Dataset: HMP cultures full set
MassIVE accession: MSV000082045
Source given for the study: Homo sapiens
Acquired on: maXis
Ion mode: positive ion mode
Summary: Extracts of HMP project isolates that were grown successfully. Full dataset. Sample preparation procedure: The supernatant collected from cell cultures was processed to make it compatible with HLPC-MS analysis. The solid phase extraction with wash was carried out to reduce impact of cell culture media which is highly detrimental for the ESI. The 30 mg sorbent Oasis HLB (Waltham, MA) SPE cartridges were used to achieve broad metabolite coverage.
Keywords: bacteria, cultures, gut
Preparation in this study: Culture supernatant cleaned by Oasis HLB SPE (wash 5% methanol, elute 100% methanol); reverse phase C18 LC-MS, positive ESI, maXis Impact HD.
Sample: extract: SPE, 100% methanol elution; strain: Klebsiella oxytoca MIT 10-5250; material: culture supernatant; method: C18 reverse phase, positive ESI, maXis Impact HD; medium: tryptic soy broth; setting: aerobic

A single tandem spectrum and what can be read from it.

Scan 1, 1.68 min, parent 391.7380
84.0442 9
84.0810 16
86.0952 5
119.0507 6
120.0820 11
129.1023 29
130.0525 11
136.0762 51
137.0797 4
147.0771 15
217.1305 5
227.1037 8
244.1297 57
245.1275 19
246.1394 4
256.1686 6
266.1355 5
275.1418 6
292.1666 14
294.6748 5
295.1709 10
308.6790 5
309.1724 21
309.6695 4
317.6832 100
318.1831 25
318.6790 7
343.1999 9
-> Low-mass fragments fit 136.0762 C8H10NO+, 84.0810 C5H10N+, 84.0442 C4H6NO+.
